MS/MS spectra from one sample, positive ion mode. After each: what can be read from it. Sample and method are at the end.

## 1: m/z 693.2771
136.0757;19 (C8H10NO+)
150.0918;12 (C9H12NO+)
152.0705;4
154.0497;3
158.0600;4
218.0813;53 (C12H12NO3+)
220.0971;3
236.0917;18 (C12H14NO4+)
241.0965;4 (C14H13N2O2+)
246.0764;7 (C13H12NO4+)
250.1073;100 (C13H16NO4+)
259.1079;3
264.0861;3
269.0918;3
287.1027;42 (C15H15N2O4+)
305.1127;53 (C15H17N2O5+)
311.1377;3
321.1244;8
339.1338;34 (C19H19N2O4+)
351.0981;8 (C19H15N2O5+)
357.1447;16 (C19H21N2O5+)
371.1604;19 (C20H23N2O5+)
387.1200;7 (C19H19N2O7+)
488.1810;7 (C27H26N3O6+)
504.1791;21
506.1947;8
536.2026;25 (C28H30N3O8+)
566.2115;3
Best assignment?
Best ion formula, uncertain: C35H41N4O11+. This ion alone may not settle the call. (p = 0.84). Retention time: 207 s.

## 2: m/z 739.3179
93.0700;8 (C7H9+)
97.0649;7 (C6H9O+)
105.0700;21 (C8H9+)
107.0492;5 (C7H7O+)
121.0649;32 (C8H9O+)
125.0597;7 (C7H9O2+)
131.0858;4 (C10H11+)
133.0648;23 (C9H9O+)
143.0703;7 (C7H11O3+)
145.0649;6 (C10H9O+)
145.1013;39 (C11H13+)
158.0725;4
159.0808;10 (C11H11O+)
159.1169;17 (C12H15+)
161.0964;4 (C11H13O+)
169.1016;8 (C13H13+)
173.0963;92 (C12H13O+)
179.0854;4
187.1119;62 (C13H15O+)
193.1225;23 (C12H17O2+)
197.0962;17 (C14H13O+)
205.1225;30 (C13H17O2+)
215.1070;100 (C14H15O2+)
223.1328;4
233.1175;60 (C14H17O3+)
337.1284;7 (C17H21O7+)
355.1380;5 (C17H23O8+)
447.3481;4
Which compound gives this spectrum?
Ion C36H51O16+, likely [M+H]+ of C36H50O16; structure open. This ion alone may not settle the call. (p = 0.82). Retention time: 200 s.

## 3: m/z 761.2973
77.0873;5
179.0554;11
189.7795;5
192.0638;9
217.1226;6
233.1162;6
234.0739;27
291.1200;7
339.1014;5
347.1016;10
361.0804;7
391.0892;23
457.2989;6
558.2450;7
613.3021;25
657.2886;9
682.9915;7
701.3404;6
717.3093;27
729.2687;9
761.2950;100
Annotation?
Losses from the precursor: CH4O to 729.2687, CO2 to 717.3093. Retention time: 204 s.

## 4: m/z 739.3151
97.0649;8 (C6H9O+)
105.0698;27 (C8H9+)
121.0649;25 (C8H9O+)
122.0966;21
133.0645;19 (C9H9O+)
145.1017;38 (C11H13+)
150.0914;28
152.0703;10
159.1170;24 (C12H15+)
161.0970;6 (C11H13O+)
173.0963;98 (C12H13O+)
182.0807;6
187.1123;63 (C13H15O+)
197.0966;16 (C14H13O+)
205.1226;35 (C13H17O2+)
215.1070;100 (C14H15O2+)
223.1337;6 (C13H19O3+)
233.1171;67 (C14H17O3+)
303.0977;9
357.1091;26
368.0997;9
369.1098;36
389.1331;30 (C31H17+)
401.1349;18
482.2997;7
494.1951;6
518.1931;9
550.2198;33
Annotation?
Best ion formula, uncertain: C36H51O16+. This ion alone may not settle the call. (p = 0.75). Retention time: 204 s.

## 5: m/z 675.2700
136.0762;1
138.0915;3
150.0917;2
166.0863;4 (C9H12NO2+)
204.0656;3
269.1292;2
293.0927;1
295.1078;2
320.0781;3
321.0868;53 (C18H13N2O4+)
324.0728;7 (C14H14NO8+)
339.0980;100 (C18H15N2O5+)
353.1134;63 (C19H17N2O5+)
442.1772;3
454.1426;5
460.1909;1
472.1495;8 (C26H22N3O6+)
478.1621;3
486.1661;3
488.1818;4 (C27H26N3O6+)
492.1758;4
504.1786;4
518.1935;3
519.1992;4
548.2010;1
607.2150;3
639.2430;3
657.2550;5 (C35H37N4O9+ (H2O lost))
Best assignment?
Ion C35H39N4O10+, likely [M+H]+ of C35H38N4O10; structure open. This scan alone may not settle the call. (p = 0.80). Retention time: 212 s.

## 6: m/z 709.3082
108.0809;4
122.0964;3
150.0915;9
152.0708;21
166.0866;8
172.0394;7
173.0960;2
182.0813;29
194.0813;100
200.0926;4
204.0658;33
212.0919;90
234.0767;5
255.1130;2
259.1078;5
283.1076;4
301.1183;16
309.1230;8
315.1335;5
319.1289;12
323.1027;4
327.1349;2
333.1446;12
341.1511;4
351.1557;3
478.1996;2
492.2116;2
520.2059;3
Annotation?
Small ions: 152.0708 C8H10NO2+, 150.0915 C9H12NO+. Retention time: 203 s.

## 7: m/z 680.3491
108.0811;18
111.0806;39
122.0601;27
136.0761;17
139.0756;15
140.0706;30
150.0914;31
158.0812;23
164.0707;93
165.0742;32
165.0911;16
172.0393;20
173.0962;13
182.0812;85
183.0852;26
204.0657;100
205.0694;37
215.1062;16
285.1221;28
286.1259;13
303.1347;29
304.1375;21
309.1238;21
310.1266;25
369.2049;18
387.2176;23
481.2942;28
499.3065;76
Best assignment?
Small ions: 158.0812 C7H12NO3+, 150.0914 C9H12NO+, 140.0706 C7H10NO2+, 136.0761 C8H10NO+, 122.0601 C7H8NO+, 111.0806 C7H11O+, 108.0811 C7H10N+. Commonly read as 136.0761 (tyrosine immonium), though other structures fit. Retention time: 204 s.

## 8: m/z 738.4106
95.0492;37 (C6H7O+)
97.0649;27 (C6H9O+)
105.0701;22 (C8H9+)
111.0804;19 (C7H11O+)
121.0649;18 (C8H9O+)
135.0805;26 (C9H11O+)
145.1012;35 (C11H13+)
149.0963;18 (C10H13O+)
159.1171;19 (C12H15+)
161.0961;28 (C11H13O+)
171.1167;15 (C13H15+)
173.0963;62 (C12H13O+)
174.0995;24
175.1117;16 (C12H15O+)
187.1117;44 (C13H15O+)
188.1149;14
189.1277;22 (C13H17O+)
205.1221;15 (C13H17O2+)
215.1069;44 (C14H15O2+)
216.1101;27
233.1170;35 (C14H17O3+)
234.1208;15
241.1583;15 (C17H21O+)
325.2159;18 (C22H29O2+)
445.2725;20
463.2844;52
481.2953;100 (C30H41O5+)
625.3378;33 (C36H49O9+)
Annotation?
[M+NH4]+ of C38H56O13; a weak lead is Cucurbitacin B 2-O-beta-D-glucoside, CC(=O)OC(C)(C)C=CC(=O)C(C)(O)C1C(O)CC2(C)C3CC=C4C(CC(OC5OC(CO)C(O)C(O)C5O)C(=O)C4(C)C)C3(C)C(=O)CC12C or something close to it. This scan alone may not settle the call. (p = 0.56). Retention time: 210 s.
Possible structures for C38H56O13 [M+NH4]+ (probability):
Cucurbitacin B 2-O-beta-D-glucoside, CC(=O)OC(C)(C)C=CC(=O)C(C)(O)C1C(O)CC2(C)C3CC=C4C(CC(OC5OC(CO)C(O)C(O)C5O)C(=O)C4(C)C)C3(C)C(=O)CC12C: 0.56
CC(=O)OC(C)(C)C=CC(=O)C(C)(O)C1C(OC2OC(CO)C(O)C(O)C2O)CC2(C)C3CC=C4C(CC(O)C(=O)C4(C)C)C3(C)C(=O)CC12C: 0.04
CC(=O)OC(C)(C)C=CC(=O)C(C)(O)C1C(O)CC2(C)C3CC=C4C(CC5OC6OC(CO)C(O)C(O)C6OC5(O)C4(C)C)C3(C)C(=O)CC12C: 0.04
other: 0.36

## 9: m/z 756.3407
93.0699;6 (C7H9+)
97.0648;8 (C6H9O+)
105.0699;18 (C8H9+)
107.0492;11 (C7H7O+)
121.0649;30 (C8H9O+)
125.0598;6 (C7H9O2+)
133.0648;21 (C9H9O+)
143.0705;6 (C7H11O3+)
145.0649;5 (C10H9O+)
145.1013;35 (C11H13+)
159.0807;7 (C11H11O+)
159.1170;16 (C12H15+)
161.0963;4 (C11H13O+)
169.1017;7 (C13H13+)
173.0963;83 (C12H13O+)
179.0859;4
187.1119;55 (C13H15O+)
191.1063;4
197.0962;17 (C14H13O+)
205.1225;32 (C13H17O2+)
215.1069;100 (C14H15O2+)
223.1332;13 (C13H19O3+)
233.1174;69 (C14H17O3+)
337.1281;17 (C17H21O7+)
355.1388;9 (C17H23O8+)
481.2953;7 (C30H41O5+)
499.1834;8 (C23H31O12+)
499.3043;6 (C30H43O6+)
Identity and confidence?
Best ion formula, uncertain: C36H54NO16+. (p = 0.57). Retention time: 203 s.

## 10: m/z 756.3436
93.0700;7 (C7H9+)
97.0649;7 (C6H9O+)
99.0441;3
105.0699;18 (C8H9+)
107.0492;4 (C7H7O+)
121.0649;28 (C8H9O+)
125.0597;5 (C7H9O2+)
133.0649;20 (C9H9O+)
143.0704;7 (C7H11O3+)
145.0649;5 (C10H9O+)
145.1012;29 (C11H13+)
158.0731;3
159.0807;8 (C11H11O+)
159.1170;13 (C12H15+)
161.0962;4 (C11H13O+)
169.1015;7 (C13H13+)
173.0963;82 (C12H13O+)
187.1119;53 (C13H15O+)
193.1225;15 (C12H17O2+)
197.0962;17 (C14H13O+)
205.1225;31 (C13H17O2+)
215.1070;100 (C14H15O2+)
223.1331;7 (C13H19O3+)
233.1175;68 (C14H17O3+)
251.1279;4 (C14H19O4+)
337.1281;18 (C17H21O7+)
355.1389;12 (C17H23O8+)
499.1830;5 (C23H31O12+)
Best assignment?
Best ion formula, uncertain: C36H54NO16+. (p = 0.57). Retention time: 201 s.

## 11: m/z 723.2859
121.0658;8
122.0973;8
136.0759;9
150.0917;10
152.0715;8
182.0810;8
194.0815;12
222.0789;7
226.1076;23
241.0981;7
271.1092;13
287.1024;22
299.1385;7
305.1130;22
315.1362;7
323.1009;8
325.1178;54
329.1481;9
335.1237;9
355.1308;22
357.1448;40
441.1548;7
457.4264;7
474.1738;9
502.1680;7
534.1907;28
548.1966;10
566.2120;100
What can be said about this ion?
Small ions: 150.0917 C9H12NO+, 136.0759 C8H10NO+. Retention time: 206 s.

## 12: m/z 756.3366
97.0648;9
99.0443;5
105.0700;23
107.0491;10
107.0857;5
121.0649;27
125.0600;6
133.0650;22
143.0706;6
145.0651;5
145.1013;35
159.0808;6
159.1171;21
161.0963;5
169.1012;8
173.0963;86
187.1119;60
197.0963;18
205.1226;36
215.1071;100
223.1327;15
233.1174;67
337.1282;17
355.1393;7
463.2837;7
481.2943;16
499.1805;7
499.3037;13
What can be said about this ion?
Small ions: 169.1012 C13H13+, 159.1171 C12H15+, 145.1013 C11H13+, 143.0706 C7H11O3+, 125.0600 C7H9O2+, 121.0649 C8H9O+, 107.0857 C8H11+, 107.0491 C7H7O+, 105.0700 C8H9+, 99.0443 C5H7O2+, 97.0648 C6H9O+. Candidate ion formulas, none certain: C36H55NO14P+ (100% of fragment height). Retention time: 204 s.

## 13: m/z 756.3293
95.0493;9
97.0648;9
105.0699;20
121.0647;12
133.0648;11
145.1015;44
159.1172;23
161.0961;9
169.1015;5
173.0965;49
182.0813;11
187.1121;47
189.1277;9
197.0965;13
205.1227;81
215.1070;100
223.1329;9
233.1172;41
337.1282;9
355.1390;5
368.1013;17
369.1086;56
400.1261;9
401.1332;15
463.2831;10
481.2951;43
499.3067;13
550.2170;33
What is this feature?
Small ions: 169.1015 C13H13+, 159.1172 C12H15+, 145.1015 C11H13+, 121.0647 C8H9O+, 105.0699 C8H9+, 97.0648 C6H9O+, 95.0493 C6H7O+. Retention time: 212 s.

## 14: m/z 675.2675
108.0809;12 (C7H10N+)
110.0966;19 (C7H12N+)
120.0809;17 (C8H10N+)
136.0758;18 (C8H10NO+)
138.0914;31 (C8H12NO+)
148.0760;11 (C9H10NO+)
150.0915;44 (C9H12NO+)
166.0865;35 (C9H12NO2+)
249.1031;11 (C16H13N2O+)
309.1235;11 (C18H17N2O3+)
398.1492;11 (C24H20N3O3+)
400.1667;13 (C24H22N3O3+)
426.1441;14 (C25H20N3O4+)
428.1609;18 (C25H22N3O4+)
442.1796;35 (C28H26O5+•)
444.1560;10 (C25H22N3O5+)
454.1403;45 (C26H20N3O5+)
460.1919;24
472.1509;100 (C26H22N3O6+)
474.1662;21 (C26H24N3O6+)
486.1663;22 (C27H24N3O6+)
488.1816;35 (C27H26N3O6+)
492.1765;32 (C26H26N3O7+)
504.1767;46 (C27H26N3O7+)
607.2192;14 (C34H31N4O7+ (CH8O3 lost))
625.2292;26 (C34H33N4O8+ (CH6O2 lost))
639.2444;17 (C35H35N4O8+ (2 H2O lost))
657.2562;45 (C35H37N4O9+ (H2O lost))
What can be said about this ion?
Ion C35H39N4O10+, likely [M+H]+ of C35H38N4O10; structure open. (p = 0.90). Retention time: 206 s.

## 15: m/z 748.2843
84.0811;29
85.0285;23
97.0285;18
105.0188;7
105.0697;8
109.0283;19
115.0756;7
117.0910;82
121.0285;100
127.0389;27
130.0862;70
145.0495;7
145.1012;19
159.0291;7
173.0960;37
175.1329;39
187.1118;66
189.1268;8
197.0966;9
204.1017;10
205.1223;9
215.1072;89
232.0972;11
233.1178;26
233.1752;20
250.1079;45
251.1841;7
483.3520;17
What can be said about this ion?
Small ions: 159.0291 C6H7O5+, 145.1012 C11H13+, 130.0862 C6H12NO2+, 127.0389 C6H7O3+, 117.0910 C6H13O2+, 115.0756 C6H11O2+, 109.0283 C6H5O2+, 105.0697 C8H9+, 105.0188 C3H5O4+, 97.0285 C5H5O2+, 85.0285 C4H5O2+, 84.0811 C5H10N+. Commonly read as 84.0811 (lysine or pipecolate immonium), though other structures fit. Candidate ion formulas, none certain: C36H46NO16+ (100% of fragment height). Retention time: 210 s.

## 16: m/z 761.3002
85.0121;1
143.0249;1
179.0563;1
187.1116;2 (C13H15O+)
215.1057;2
219.0822;1
233.1173;1 (C14H17O3+)
234.0740;5
280.7859;2
291.1207;6 (C14H20NaO5+)
332.0757;7
347.1013;3
391.0916;16
407.1672;2 (C19H28NaO8+)
423.1151;7 (C16H23O13+)
425.1824;2 (C21H29O9+)
491.4904;2
543.2175;6
557.2405;2
558.2460;11
595.2865;2 (C32H44NaO9+)
604.1576;3
613.2997;33
657.2880;25 (C33H46NaO12+)
675.2969;3 (C33H48NaO13+ (C3H2O3 lost))
717.3109;34 (C35H50NaO14+ (CO2 lost))
729.2715;3 (C35H46NaO15+ (CH4O lost))
761.2983;100 (precursor)
Annotation?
Ion C36H50NaO16+, likely [M+Na]+ of C36H50O16; structure open. (p = 0.85). Retention time: 203 s.

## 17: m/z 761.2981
84.0259;2
178.0496;3
179.0552;3 (C6H11O6+)
203.8867;2
234.0737;40
285.1224;3
291.1202;8 (C14H20NaO5+)
359.2158;2
389.1309;13
391.0911;16
423.1144;3 (C16H23O13+)
425.1773;3 (C19H30NaO9+)
442.7300;2
468.1881;3
543.2242;3
557.2375;4
558.2480;14
572.2032;10
613.3000;40
657.2892;29
717.3091;40 (C35H50NaO14+ (CO2 lost))
729.2697;3
761.2971;100 (precursor)
What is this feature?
Ion C36H50NaO16+, likely [M+Na]+ of C36H50O16; structure open. This scan alone may not settle the call. (p = 0.82). Retention time: 210 s.

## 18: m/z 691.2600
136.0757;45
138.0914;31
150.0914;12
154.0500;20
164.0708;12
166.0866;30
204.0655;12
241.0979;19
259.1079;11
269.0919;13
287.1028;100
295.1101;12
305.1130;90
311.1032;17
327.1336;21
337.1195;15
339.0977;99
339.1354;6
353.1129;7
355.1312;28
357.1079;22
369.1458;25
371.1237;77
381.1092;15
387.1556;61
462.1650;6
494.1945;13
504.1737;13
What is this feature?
Small ions: 154.0500 C7H8NO3+, 150.0914 C9H12NO+, 138.0914 C8H12NO+, 136.0757 C8H10NO+. Commonly read as 136.0757 (tyrosine immonium), though other structures fit. Retention time: 212 s.

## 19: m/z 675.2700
293.0914;2
295.1080;3
301.1174;2
306.0647;2
320.0794;3
321.0870;50 (C18H13N2O4+)
324.0737;8
339.0980;100 (C18H15N2O5+)
353.1135;65 (C19H17N2O5+)
478.1618;5 (C25H24N3O7+)
486.1661;2
518.1899;2
519.1978;3
What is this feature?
Ion C35H39N4O10+, likely [M+H]+ of C35H38N4O10; structure open. This scan alone may not settle the call. (p = 0.74). Retention time: 200 s.

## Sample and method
Species: Cucumis melo
Instrument: Q Exactive
Sample: material: leaf 6; treatment: Pseudomonas 3610
Title: bacterized plants
MassIVE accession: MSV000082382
